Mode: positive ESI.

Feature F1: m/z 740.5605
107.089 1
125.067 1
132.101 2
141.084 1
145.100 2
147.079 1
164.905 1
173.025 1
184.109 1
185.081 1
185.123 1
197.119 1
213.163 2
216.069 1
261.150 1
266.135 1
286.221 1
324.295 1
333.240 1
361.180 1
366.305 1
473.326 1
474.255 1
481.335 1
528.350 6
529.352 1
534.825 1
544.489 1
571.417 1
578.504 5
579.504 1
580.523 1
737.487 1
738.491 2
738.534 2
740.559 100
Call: Likely the lipid HexCer 34:0;O3 (C40H79NO9, [M+Na]+). A better scan would help confirm this. (p = 0.71). It comes off at 9.4 min.
Annotated peaks: 132.101 C6H14NO2+; 185.081 C9H13O4+; 216.069 C5H14NO8+; 481.335 C24H49O9+; 528.350 C26H51NNaO8+; 578.504 C34H69NNaO4+; 740.559 precursor

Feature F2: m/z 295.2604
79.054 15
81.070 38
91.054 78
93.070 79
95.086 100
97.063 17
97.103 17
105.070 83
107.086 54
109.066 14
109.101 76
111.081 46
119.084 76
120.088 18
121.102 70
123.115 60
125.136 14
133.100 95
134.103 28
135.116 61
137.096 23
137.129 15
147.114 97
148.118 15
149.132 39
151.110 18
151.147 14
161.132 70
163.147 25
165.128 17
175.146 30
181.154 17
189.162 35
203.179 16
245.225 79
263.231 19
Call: Likely the lipid FA 18:2 methyl ester (C19H34O2, [M+H]+). (p = 0.78). It comes off at 8.9 min.
Annotated peaks: 79.054 C6H7+; 81.070 C6H9+; 91.054 C7H7+; 93.070 C7H9+; 95.086 C7H11+; 97.063 C6H9O+; 105.070 C8H9+; 107.086 C8H11+; 109.066 C7H9O+; 109.101 C8H13+; 111.081 C7H11O+; 119.084 C9H11+; 121.102 C9H13+; 123.115 C9H15+; 133.100 C10H13+; 135.116 C10H15+; 137.096 C9H13O+; 149.132 C11H17+; 151.110 C10H15O+; 151.147 C11H19+; 161.132 C12H17+; 163.147 C12H19+; 165.128 C11H17O+; 245.225 C18H29+ loss of CH6O2

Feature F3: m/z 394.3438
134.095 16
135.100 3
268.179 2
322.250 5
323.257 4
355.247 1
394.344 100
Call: Likely DODPA, CC(C)(C)CC(C)(C)c1ccc(Nc2ccc(C(C)(C)CC(C)(C)C)cc2)cc1 (C28H43N, [M+H]+). (p = 0.70). It comes off at 9.7 min.
Annotated peaks: 134.095 C9H12N+; 322.250 C23H32N+ from *C(C)(C)c1ccc(Nc2ccc(C(C)(C)CC(C)(C)C)cc2)cc1; 394.344 precursor
Possible structures for C28H43N [M+H]+ (probability): 70% DODPA, CC(C)(C)CC(C)(C)c1ccc(Nc2ccc(C(C)(C)CC(C)(C)C)cc2)cc1; 12% CCCCCC(C)(C)c1ccc(Nc2ccc(C(C)(C)CCCCC)cc2)cc1; 4% CCC(C)(C)C(C)(C)c1ccc(Nc2ccc(C(C)(C)C(C)(C)CC)cc2)cc1; 14% none of these

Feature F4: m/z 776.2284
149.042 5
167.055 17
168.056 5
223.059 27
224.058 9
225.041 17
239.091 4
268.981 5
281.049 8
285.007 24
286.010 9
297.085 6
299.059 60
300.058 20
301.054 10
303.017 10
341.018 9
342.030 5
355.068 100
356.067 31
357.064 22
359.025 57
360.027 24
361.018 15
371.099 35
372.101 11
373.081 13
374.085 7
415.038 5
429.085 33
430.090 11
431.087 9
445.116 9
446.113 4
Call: Likely siloxane background ion. (p = 0.95). It comes off at 9.7 min.

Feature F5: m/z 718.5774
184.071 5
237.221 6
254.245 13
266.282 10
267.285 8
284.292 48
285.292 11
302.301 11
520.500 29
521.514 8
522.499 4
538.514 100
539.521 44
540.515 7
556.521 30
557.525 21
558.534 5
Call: Likely the lipid HexCer 34:0;O3 (C40H79NO9, [M+H]+). (p = 0.74). It comes off at 9.4 min.
Annotated peaks: 237.221 C16H29O+; 254.245 C16H32NO+; 266.282 C18H36N+; 284.292 C18H38NO+; 302.301 C18H40NO2+; 522.499 C37H64N+; 538.514 C34H68NO3+; 539.521 C38H67O+; 540.515 C37H66NO+; 557.525 C38H69O2+

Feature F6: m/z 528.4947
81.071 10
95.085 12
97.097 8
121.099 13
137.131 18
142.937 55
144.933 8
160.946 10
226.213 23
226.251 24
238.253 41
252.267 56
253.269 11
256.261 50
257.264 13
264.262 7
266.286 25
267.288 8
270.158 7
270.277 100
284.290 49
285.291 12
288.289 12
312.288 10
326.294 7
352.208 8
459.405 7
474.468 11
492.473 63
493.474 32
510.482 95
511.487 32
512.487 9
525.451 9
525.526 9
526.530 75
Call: C32H66NO4+; most likely C32H65NO4 as [M+H]+. No structure assigned. A better scan would help confirm this. (p = 0.73). It comes off at 9.6 min.
Annotated peaks: 81.071 C6H9+; 95.085 C7H11+; 121.099 C9H13+; 137.131 C10H17+; 226.213 C14H28NO+; 226.251 C15H32N+; 238.253 C16H32N+; 252.267 C17H34N+; 256.261 C16H34NO+; 266.286 C18H36N+; 270.277 C17H36NO+; 288.289 C17H38NO2+; 312.288 C19H38NO2+; 474.468 C32H60NO+ loss of 3 H2O; 492.473 C32H62NO2+ loss of 2 H2O; 510.482 C32H64NO3+ loss of H2O

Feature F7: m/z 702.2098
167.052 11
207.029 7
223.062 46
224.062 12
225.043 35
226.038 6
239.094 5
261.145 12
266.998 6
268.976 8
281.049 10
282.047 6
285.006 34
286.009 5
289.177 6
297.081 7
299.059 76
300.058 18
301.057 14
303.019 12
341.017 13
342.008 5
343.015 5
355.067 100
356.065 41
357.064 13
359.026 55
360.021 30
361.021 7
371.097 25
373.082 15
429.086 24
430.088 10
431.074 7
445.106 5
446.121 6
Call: Likely siloxane background ion. (p = 0.95). It comes off at 9.3 min.

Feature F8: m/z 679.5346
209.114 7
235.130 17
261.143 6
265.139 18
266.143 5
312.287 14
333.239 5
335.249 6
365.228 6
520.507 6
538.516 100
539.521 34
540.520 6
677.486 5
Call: Tentatively the lipid PE-Cer 34:0;O3 (C36H75N2O7P, [M+H]+). (p = 0.59). It comes off at 9.2 min.
Annotated peaks: 312.287 C19H38NO2+; 520.507 C34H66NO2+; 538.516 C34H68NO3+

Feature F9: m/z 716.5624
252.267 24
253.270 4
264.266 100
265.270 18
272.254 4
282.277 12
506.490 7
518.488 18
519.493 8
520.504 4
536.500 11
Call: Likely the lipid HexCer 34:1;O3 (C40H77NO9, [M+H]+). (p = 0.72). It comes off at 9.5 min.
Annotated peaks: 252.267 C17H34N+; 264.266 C18H34N+; 272.254 C16H34NO2+; 282.277 C18H36NO+; 506.490 C33H64NO2+; 518.488 C34H64NO2+; 520.504 C34H66NO2+; 536.500 C34H66NO3+

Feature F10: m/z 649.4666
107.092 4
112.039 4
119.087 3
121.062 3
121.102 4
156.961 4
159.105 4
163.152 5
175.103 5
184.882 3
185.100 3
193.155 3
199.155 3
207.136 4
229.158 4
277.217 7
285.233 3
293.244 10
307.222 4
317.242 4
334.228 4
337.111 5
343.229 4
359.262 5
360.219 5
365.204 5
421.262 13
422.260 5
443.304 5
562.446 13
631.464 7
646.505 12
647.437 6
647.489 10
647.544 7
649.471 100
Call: Best ion formula, uncertain: C35H66N2NaO7+. A better scan would help confirm this. (p = 0.73). It comes off at 9.6 min.
Annotated peaks: 112.039 C5H6NO2+; 121.102 C9H13+; 277.217 C18H29O2+; 285.233 C19H29N2+; 359.262 C20H36N2NaO2+; 365.204 C17H30N2NaO5+; 421.262 C21H38N2NaO5+; 443.304 C21H44N2NaO6+; 631.464 C35H64N2NaO6+ loss of H2O; 649.471 precursor
Possible structures for C35H66N2O7 [M+Na]+ (probability): 5% CCCCCCCCCCCCCCC(=O)OC(CCCCCCC)CCCCCCC(=O)NCC(=O)NC(CO)C(=O)O; 5% CC(C)CCCCCCCCCCCC(=O)OC(CCCCCCCCCC(C)C)CC(=O)NCC(=O)NC(CO)C(=O)O (in silico); 4% NAGlySer 14:0/16:0, CCCCCCCCCCCCCC(=O)OC(CCCCCCCC)CCCCCCC(=O)NCC(=O)NC(CO)C(=O)O; 3% CC(C)CCCCCCCCCCC(=O)OC(CCCCCCCCCCC(C)C)CC(=O)NCC(=O)NC(CO)C(=O)O (in silico); 83% none of these

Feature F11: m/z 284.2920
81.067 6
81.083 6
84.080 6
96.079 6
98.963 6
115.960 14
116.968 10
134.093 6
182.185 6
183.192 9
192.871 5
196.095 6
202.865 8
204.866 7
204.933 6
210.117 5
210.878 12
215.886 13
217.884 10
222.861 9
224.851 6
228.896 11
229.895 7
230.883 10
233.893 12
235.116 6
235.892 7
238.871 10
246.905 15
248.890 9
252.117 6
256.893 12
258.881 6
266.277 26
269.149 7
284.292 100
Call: Best ion formula, uncertain: C18H38NO+. Much of the strong signal is not assigned to this ion. It comes off at 9.1 min.

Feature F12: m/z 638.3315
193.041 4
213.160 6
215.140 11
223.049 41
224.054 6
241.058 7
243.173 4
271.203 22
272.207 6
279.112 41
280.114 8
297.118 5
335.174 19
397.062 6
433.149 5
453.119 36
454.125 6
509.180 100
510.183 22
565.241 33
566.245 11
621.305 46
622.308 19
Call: [M+NH4]+ of C33H50O7P2; best candidate, uncertain: CC(C)(C)c1ccc(OP2OCC3(CO2)COP(=O)(Oc2ccc(C(C)(C)C)cc2C(C)(C)C)OC3)c(C(C)(C)C)c1. (p = 0.54). It comes off at 9.1 min.
Annotated peaks: 215.140 C15H19O+; 243.173 C17H23O+; 271.203 C19H27O+; 397.062 C17H19O7P2+; 433.149 C19H31O7P2+; 453.119 C21H27O7P2+; 509.180 C25H35O7P2+; 565.241 C29H43O7P2+ loss of C4H11N; 621.305 C33H51O7P2+ loss of NH3
Possible structures for C33H50O7P2 [M+NH4]+ (probability): 54% CC(C)(C)c1ccc(OP2OCC3(CO2)COP(=O)(Oc2ccc(C(C)(C)C)cc2C(C)(C)C)OC3)c(C(C)(C)C)c1; 46% none of these

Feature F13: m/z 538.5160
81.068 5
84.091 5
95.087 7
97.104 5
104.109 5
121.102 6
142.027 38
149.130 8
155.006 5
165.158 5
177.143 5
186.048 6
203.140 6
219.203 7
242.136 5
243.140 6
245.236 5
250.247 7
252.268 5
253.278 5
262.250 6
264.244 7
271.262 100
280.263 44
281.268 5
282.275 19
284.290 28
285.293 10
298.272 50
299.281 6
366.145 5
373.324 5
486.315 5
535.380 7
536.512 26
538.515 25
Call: Ion formula C34H68NO3+; adduct and structure open. A better scan would help confirm this. (p = 0.92). It comes off at 9.2 min.
Annotated peaks: 81.068 C6H9+; 95.087 C7H11+; 121.102 C9H13+; 203.140 C14H19O+; 252.268 C17H34N+; 262.250 C18H32N+; 271.262 C17H35O2+; 280.263 C18H34NO+; 282.275 C18H36NO+; 298.272 C18H36NO2+

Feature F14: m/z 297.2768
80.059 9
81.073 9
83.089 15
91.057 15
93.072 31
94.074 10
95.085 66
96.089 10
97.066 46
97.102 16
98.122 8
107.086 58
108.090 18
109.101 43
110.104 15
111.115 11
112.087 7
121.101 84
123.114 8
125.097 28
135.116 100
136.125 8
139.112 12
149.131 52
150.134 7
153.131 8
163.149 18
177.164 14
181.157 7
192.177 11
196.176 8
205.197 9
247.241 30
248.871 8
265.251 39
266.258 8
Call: Likely the lipid FA 18:1 methyl ester (C19H36O2, [M+H]+). (p = 0.72). It comes off at 9.2 min.
Annotated peaks: 95.085 C7H11+; 97.066 C6H9O+; 97.102 C7H13+; 107.086 C8H11+; 109.101 C8H13+; 111.115 C8H15+; 121.101 C9H13+; 125.097 C8H13O+; 135.116 C10H15+; 139.112 C9H15O+; 149.131 C11H17+; 163.149 C12H19+; 181.157 C12H21O+; 247.241 C18H31+ loss of CH6O2; 265.251 C18H33O+ loss of CH4O

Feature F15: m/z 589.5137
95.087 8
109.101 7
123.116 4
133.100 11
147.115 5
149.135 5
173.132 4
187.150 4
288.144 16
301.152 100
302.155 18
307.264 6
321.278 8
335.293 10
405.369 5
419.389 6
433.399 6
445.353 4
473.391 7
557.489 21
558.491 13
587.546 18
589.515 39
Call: Best ion formula, uncertain: C38H69O4+. Much of the strong signal is not assigned to this ion. It comes off at 8.9 min.

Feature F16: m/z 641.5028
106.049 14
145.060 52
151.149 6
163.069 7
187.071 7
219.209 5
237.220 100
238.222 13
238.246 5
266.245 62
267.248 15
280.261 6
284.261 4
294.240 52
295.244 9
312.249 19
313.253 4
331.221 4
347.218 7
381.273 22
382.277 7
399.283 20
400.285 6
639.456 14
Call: C36H69N2O7+; most likely C36H68N2O7 as [M+H]+. No structure assigned. (p = 0.98). It comes off at 9.8 min.
Annotated peaks: 106.049 C3H8NO3+; 145.060 C5H9N2O3+; 151.149 C11H19+; 163.069 C5H11N2O4+; 187.071 C7H11N2O4+; 219.209 C16H27+; 237.220 C16H29O+; 266.245 C17H32NO+; 280.261 C18H34NO+; 294.240 C18H32NO2+; 312.249 C18H34NO3+; 331.221 C16H31N2O5+; 381.273 C21H37N2O4+; 399.283 C21H39N2O5+
Possible structures for C36H68N2O7 [M+H]+ (probability): 9% CC(C)CCCCCCCCCCCC(=O)OC(CCCCCCCCCCC(C)C)CC(=O)NCC(=O)NC(CO)C(=O)O; 9% Topostin D (D640), CCCCCCCCCCCCCC(CC(=O)NCC(=O)NC(CO)C(=O)O)OC(=O)CCCCCCCCCCCC(C)C; 5% NAGlySer 15:0/16:0, CCCCCCCCCCCCCCC(=O)OC(CCCCCCCC)CCCCCCC(=O)NCC(=O)NC(CO)C(=O)O; 77% none of these

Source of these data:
Organism or sample type: Mus musculus
Mass spectrometer: impact
Material: caecum tissue
Method: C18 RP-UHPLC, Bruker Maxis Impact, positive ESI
Health: healthy
Extract: methanol-water (1:1)
Dataset: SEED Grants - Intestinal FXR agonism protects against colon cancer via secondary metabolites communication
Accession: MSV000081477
